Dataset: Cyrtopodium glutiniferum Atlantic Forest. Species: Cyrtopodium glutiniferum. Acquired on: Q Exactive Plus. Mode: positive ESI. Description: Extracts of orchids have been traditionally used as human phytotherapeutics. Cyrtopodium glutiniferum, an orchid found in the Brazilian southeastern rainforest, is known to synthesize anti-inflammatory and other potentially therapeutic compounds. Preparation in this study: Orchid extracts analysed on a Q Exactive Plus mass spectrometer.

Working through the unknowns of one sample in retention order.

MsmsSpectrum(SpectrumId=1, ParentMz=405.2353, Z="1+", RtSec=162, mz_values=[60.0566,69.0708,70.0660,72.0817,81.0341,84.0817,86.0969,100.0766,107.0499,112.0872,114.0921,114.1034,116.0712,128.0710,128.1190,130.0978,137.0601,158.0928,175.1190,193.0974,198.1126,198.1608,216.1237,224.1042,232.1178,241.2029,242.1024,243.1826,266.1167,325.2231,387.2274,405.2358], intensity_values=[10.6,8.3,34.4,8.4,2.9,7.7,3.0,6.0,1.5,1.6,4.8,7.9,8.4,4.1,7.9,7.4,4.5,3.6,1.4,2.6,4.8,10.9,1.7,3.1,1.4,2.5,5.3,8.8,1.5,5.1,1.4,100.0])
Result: Ion C17H33N4O7+, likely [M+H]+ of C17H32N4O7; structure open. Class: Carboxylic acids and derivatives. Confidence 0.77.
Peaks: 405.2358 C17H33N4O7+ (precursor); 243.1826 C11H23N4O2+; 242.1024 C9H14N4O4+•; 241.2029 C12H25N4O+; 216.1237 C10H18NO4+; 198.1608 C10H20N3O+; 193.0974 C10H13N2O2+; 175.1190 C6H15N4O2+; 158.0928 C6H12N3O2+; 137.0601 C8H9O2+; 130.0978 C5H12N3O+; 128.1190 C6H14N3+; 128.0710 C6H10NO2+; 116.0712 C5H10NO2+; 114.1034 C5H12N3+; 114.0921 C6H12NO+; 112.0872 C5H10N3+; 107.0499 C7H7O+; 100.0766 C5H10NO+; 86.0969 C5H12N+; 84.0817 C5H10N+; 81.0341 C5H5O+; 72.0817 C4H10N+; 70.0660 C4H8N+; 69.0708 C5H9+

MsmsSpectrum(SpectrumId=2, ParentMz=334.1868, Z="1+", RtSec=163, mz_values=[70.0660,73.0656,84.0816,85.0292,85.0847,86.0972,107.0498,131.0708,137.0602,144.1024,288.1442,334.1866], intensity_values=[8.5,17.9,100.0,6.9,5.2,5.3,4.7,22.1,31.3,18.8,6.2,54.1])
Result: Best ion formula, uncertain: C15H28NO7+. This spectrum alone may not be enough to confirm it. Confidence 0.67.
Peaks: 334.1866 C15H28NO7+ (precursor); 137.0602 C8H9O2+; 131.0708 C6H11O3+; 107.0498 C7H7O+; 85.0292 C4H5O2+; 73.0656 C4H9O+

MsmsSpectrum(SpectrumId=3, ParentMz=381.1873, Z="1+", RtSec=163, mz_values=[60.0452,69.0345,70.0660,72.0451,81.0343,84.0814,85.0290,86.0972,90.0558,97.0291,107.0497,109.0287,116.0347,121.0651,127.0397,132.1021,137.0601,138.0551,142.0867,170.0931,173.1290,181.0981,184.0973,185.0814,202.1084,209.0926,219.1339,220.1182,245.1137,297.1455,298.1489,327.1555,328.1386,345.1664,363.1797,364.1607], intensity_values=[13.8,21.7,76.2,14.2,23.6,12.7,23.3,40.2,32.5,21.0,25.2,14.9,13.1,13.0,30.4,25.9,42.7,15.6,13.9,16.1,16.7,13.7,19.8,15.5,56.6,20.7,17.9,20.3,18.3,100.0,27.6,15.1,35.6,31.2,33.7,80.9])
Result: Ion C15H29N2O9+, likely [M+H]+ of C15H28N2O9; structure open. Confidence 0.81.
Peaks: 297.1455 C14H21N2O5+ (loss of CH8O4); 245.1137 C10H17N2O5+; 220.1182 C9H18NO5+; 209.0926 C10H13N2O3+; 202.1084 C9H16NO4+; 185.0814 C9H13O4+; 184.0973 C9H14NO3+; 181.0981 C9H13N2O2+; 173.1290 C8H17N2O2+; 142.0867 C7H12NO2+; 138.0551 C7H8NO2+; 137.0601 C8H9O2+; 132.1021 C6H14NO2+; 127.0397 C6H7O3+; 121.0651 C8H9O+; 116.0347 C4H6NO3+; 109.0287 C6H5O2+; 107.0497 C7H7O+; 97.0291 C5H5O2+; 90.0558 C3H8NO2+; 86.0972 C5H12N+; 85.0290 C4H5O2+; 84.0814 C5H10N+; 81.0343 C5H5O+; 72.0451 C3H6NO+; 70.0660 C4H8N+; 69.0345 C4H5O+; 60.0452 C2H6NO+

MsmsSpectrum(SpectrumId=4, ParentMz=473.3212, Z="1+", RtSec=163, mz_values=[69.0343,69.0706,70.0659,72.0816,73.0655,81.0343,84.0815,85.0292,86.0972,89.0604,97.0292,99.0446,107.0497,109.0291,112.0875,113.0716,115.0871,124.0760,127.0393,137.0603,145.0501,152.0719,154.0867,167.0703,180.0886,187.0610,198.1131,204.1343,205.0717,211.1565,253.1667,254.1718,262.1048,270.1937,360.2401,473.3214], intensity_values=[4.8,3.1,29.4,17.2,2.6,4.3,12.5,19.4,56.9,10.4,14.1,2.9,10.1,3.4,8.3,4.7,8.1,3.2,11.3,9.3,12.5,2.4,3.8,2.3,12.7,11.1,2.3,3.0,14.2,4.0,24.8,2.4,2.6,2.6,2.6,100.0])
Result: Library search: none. Formula: undetermined. Low-mass fragments fit 154.0867 C8H12NO2+, 145.0501 C6H9O4+, 137.0603 C8H9O2+, 127.0393 C6H7O3+, 124.0760 C7H10NO+, 115.0871 C5H11N2O+, 113.0716 C5H9N2O+, 112.0875 C5H10N3+, 109.0291 C6H5O2+, 107.0497 C7H7O+, 99.0446 C5H7O2+, 97.0292 C5H5O2+, 89.0604 C4H9O2+, 86.0972 C5H12N+, 85.0292 C4H5O2+, 84.0815 C5H10N+, 81.0343 C5H5O+, 72.0816 C4H10N+, 70.0659 C4H8N+, 69.0706 C5H9+, 69.0343 C4H5O+.

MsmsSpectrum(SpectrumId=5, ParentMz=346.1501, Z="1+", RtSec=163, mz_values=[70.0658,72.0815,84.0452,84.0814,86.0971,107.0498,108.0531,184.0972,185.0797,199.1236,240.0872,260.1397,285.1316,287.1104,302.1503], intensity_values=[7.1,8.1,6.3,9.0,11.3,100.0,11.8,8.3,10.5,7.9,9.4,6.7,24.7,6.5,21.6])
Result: Best ion formula, uncertain: C15H24NO8+. Confidence 0.68.
Possible structures for C15H20O8 [M+NH4]+ (probability): Salicin, 6'-acetate, CC(=O)OCC1OC(Oc2ccccc2CO)C(O)C(O)C1O, p=0.20; CCC(=O)OC1OC(Oc2ccccc2CO)C(O)C(O)C1O, p=0.03; not listed, p=0.77
Peaks: 240.0872 C11H14NO5+; 184.0972 C9H14NO3+; 107.0498 C7H7O+; 86.0971 C5H12N+; 84.0814 C5H10N+; 84.0452 C4H6NO+; 72.0815 C4H10N+; 70.0658 C4H8N+

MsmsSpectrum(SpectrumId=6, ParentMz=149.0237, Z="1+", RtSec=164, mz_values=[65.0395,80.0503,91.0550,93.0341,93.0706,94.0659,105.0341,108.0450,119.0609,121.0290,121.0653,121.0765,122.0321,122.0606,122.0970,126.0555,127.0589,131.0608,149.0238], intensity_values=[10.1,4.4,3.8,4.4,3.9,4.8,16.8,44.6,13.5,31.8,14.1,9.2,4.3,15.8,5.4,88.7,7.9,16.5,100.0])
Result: Best ion formula, uncertain: C8H5O3+. Possibly formed in the source.

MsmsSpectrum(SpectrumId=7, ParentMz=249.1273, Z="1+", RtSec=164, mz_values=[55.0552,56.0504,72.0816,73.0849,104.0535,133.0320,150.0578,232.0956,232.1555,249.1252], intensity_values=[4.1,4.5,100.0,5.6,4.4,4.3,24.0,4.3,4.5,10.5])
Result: Likely CSCCC(NC(=O)C(N)C(C)C)C(=O)O or a close isomer (C10H20N2O3S, [M+H]+). Class: Carboxylic acids and derivatives. Confidence 0.72.
Possible structures for C10H20N2O3S [M+H]+ (probability): CSCCC(NC(=O)C(N)C(C)C)C(=O)O, p=0.72; not listed, p=0.28
Peaks: 249.1252 C10H21N2O3S+ (precursor); 133.0320 C5H9O2S+; 104.0535 C4H10NS+; 72.0816 C4H10N+; 56.0504 C3H6N+; 55.0552 C4H7+

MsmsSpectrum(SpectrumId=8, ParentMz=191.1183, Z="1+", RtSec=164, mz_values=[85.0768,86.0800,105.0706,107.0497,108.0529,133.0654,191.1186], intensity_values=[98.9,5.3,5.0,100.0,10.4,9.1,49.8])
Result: Ion C11H15N2O+, likely [M+H]+ of C11H14N2O; structure open. Confidence 0.79.
Peaks: 191.1186 C11H15N2O+ (precursor); 133.0654 C9H9O+ (loss of C2H6N2); 107.0497 C7H7O+ (loss of C4H8N2); 105.0706 C8H9+ (loss of C3H6N2O); 85.0768 C4H9N2+

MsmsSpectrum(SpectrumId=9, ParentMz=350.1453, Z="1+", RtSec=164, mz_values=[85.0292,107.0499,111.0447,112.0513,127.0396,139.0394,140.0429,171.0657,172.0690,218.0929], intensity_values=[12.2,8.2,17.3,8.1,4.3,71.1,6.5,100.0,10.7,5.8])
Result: Tentatively COc1ccc(O)c(OC2OC(CO)C(O)C(O)C2O)c1OC or a related isomer (C14H20O9, [M+NH4]+). Class: Organooxygen compounds. Confidence 0.51.
Possible structures for C14H20O9 [M+NH4]+ (probability): Koaburaside, COc1cc(OC2OC(CO)C(O)C(O)C2O)cc(OC)c1O, p=0.23; Leonuriside A, COc1cc(O)cc(OC)c1OC1OC(CO)C(O)C(O)C1O, p=0.10; COc1ccc(O)c(OC2OC(CO)C(O)C(O)C2O)c1OC, p=0.05; not listed, p=0.62
Peaks: 171.0657 C8H11O4+; 139.0394 C7H7O3+; 127.0396 C6H7O3+; 111.0447 C6H7O2+; 107.0499 C7H7O+; 85.0292 C4H5O2+

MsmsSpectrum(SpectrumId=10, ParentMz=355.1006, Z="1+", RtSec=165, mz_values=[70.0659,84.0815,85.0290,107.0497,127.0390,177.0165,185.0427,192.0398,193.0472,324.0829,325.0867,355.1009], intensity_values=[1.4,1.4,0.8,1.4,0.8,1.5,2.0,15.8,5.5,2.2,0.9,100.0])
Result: Tentatively Leonuriside A, COc1cc(O)cc(OC)c1OC1OC(CO)C(O)C(O)C1O or a related isomer (C14H20O9, [M+Na]+). Class: Organooxygen compounds. Confidence 0.52.
Possible structures for C14H20O9 [M+Na]+ (probability): Leonuriside A, COc1cc(O)cc(OC)c1OC1OC(CO)C(O)C(O)C1O, p=0.32; Koaburaside, COc1cc(OC2OC(CO)C(O)C(O)C2O)cc(OC)c1O, p=0.16; not listed, p=0.52
Peaks: 355.1009 C14H20NaO9+ (precursor); 324.0829 C13H17NaO8+•; 193.0472 C8H10NaO4+; 192.0398 C8H9NaO4+•; 185.0427 C6H10NaO5+; 177.0165 C7H6NaO4+; 127.0390 C6H7O3+; 107.0497 C7H7O+; 85.0290 C4H5O2+

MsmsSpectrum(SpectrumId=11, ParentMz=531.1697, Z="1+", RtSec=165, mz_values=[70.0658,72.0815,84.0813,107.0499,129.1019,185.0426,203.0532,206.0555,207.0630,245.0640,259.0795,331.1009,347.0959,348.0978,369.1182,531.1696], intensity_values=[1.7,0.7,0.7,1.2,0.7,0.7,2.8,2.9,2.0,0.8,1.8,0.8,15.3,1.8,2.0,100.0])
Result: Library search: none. Formula: undetermined. Precursor loses C6H10O5 to 369.1182, C12H20O10 to 207.0630. Low-mass fragments fit 107.0499 C7H7O+, 70.0658 C4H8N+.

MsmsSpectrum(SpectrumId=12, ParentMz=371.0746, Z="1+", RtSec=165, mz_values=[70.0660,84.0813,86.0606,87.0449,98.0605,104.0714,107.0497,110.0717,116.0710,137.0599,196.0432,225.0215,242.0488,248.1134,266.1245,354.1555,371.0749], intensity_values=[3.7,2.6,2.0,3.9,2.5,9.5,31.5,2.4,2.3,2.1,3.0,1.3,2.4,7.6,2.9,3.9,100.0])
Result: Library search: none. Formula: undetermined. Low-mass fragments fit 116.0710 C5H10NO2+, 110.0717 C5H8N3+, 107.0497 C7H7O+, 104.0714 C4H10NO2+, 98.0605 C5H8NO+, 87.0449 C4H7O2+, 86.0606 C4H8NO+, 84.0813 C5H10N+.

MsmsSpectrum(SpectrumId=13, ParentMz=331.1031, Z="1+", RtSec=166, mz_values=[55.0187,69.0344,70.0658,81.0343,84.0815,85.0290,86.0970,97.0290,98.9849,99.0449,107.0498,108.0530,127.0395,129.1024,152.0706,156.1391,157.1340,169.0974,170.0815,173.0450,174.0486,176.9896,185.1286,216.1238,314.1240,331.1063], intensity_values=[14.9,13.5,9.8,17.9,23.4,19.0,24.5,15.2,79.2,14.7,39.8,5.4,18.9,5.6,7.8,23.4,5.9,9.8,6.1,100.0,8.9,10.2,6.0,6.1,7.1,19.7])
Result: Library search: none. Formula: undetermined. Low-mass fragments fit 127.0395 C6H7O3+, 107.0498 C7H7O+, 99.0449 C5H7O2+, 97.0290 C5H5O2+, 86.0970 C5H12N+, 85.0290 C4H5O2+, 84.0815 C5H10N+, 81.0343 C5H5O+, 70.0658 C4H8N+.

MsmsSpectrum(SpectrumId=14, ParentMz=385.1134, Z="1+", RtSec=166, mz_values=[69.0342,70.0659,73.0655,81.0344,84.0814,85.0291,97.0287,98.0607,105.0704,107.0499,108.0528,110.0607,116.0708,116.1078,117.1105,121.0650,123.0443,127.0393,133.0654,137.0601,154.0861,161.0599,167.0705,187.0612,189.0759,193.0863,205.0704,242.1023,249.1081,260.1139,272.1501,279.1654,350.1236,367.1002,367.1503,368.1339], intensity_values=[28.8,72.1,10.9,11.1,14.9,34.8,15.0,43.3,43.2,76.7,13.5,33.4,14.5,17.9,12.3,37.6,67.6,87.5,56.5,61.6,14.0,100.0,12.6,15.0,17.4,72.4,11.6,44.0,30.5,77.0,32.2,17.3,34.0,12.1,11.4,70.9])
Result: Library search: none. Formula: undetermined. Low-mass fragments fit 127.0393 C6H7O3+, 123.0443 C7H7O2+, 121.0650 C8H9O+, 116.1078 C6H14NO+, 116.0708 C5H10NO2+, 110.0607 C6H8NO+, 107.0499 C7H7O+, 105.0704 C8H9+, 98.0607 C5H8NO+, 97.0287 C5H5O2+, 85.0291 C4H5O2+, 84.0814 C5H10N+, 81.0344 C5H5O+, 73.0655 C4H9O+, 70.0659 C4H8N+, 69.0342 C4H5O+.

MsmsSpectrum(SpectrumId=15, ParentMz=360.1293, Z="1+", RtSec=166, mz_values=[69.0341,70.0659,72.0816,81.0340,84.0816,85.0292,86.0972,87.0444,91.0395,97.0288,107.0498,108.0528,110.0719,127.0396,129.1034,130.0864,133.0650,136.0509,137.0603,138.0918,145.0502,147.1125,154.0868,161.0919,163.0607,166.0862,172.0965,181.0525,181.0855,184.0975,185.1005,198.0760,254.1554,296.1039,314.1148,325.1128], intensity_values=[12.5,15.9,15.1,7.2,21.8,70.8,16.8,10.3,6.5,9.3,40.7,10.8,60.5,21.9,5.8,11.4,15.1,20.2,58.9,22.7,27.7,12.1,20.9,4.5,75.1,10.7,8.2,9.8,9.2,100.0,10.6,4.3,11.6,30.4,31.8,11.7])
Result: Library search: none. Formula: undetermined. Precursor loses C6H8O6 to 184.0975. Low-mass fragments fit 163.0607 C6H11O5+, 154.0868 C8H12NO2+, 145.0502 C6H9O4+, 138.0918 C8H12NO+, 136.0509 C6H6N3O+, 129.1034 C6H13N2O+, 127.0396 C6H7O3+, 110.0719 C5H8N3+, 107.0498 C7H7O+, 97.0288 C5H5O2+, 91.0395 C3H7O3+, 87.0444 C4H7O2+, 86.0972 C5H12N+, 85.0292 C4H5O2+, 84.0816 C5H10N+, 81.0340 C5H5O+, 72.0816 C4H10N+, 70.0659 C4H8N+, 69.0341 C4H5O+.
